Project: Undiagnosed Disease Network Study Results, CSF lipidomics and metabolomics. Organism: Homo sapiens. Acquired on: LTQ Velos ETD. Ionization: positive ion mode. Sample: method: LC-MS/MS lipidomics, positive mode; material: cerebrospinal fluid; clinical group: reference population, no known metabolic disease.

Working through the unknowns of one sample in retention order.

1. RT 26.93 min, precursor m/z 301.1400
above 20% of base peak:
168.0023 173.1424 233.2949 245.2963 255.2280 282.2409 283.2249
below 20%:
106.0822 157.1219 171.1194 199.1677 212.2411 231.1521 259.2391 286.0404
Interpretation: Tentative composition C16H22NaO4+. A better scan would help confirm this.

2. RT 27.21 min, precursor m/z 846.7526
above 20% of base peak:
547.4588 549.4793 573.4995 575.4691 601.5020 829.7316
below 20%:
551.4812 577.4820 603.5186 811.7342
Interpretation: Ion formula C53H100NO6+; adduct and structure open. A better scan would help confirm this.

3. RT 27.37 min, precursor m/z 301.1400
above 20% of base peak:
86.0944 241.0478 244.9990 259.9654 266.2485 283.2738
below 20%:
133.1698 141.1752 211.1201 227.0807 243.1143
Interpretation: Ion formula C16H22NaO4+; adduct and structure open. A better scan would help confirm this.

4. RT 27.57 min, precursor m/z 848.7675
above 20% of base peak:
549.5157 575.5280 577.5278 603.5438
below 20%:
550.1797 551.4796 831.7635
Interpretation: Ion formula C53H102NO6+; adduct and structure open. A better scan would help confirm this.

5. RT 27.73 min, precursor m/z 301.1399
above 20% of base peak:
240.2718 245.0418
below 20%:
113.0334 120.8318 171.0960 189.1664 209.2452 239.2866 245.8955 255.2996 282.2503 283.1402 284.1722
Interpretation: Tentative composition C16H22NaO4+. A better scan would help confirm this.

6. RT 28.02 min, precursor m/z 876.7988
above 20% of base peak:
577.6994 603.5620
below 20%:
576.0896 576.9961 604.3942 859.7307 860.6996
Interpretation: Tentative composition C55H106NO6+.

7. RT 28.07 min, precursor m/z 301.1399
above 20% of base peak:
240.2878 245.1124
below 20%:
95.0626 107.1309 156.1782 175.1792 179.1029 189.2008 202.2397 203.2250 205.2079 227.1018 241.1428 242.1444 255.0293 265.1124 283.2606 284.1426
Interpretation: Ion formula C16H22NaO4+; adduct and structure open. This ion alone may not settle the call.

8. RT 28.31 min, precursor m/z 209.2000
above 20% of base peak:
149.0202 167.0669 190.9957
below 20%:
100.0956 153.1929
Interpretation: Tentative composition C13H25N2+. A better scan would help confirm this. Some main peaks are unassigned, so the spectrum may be mixed.
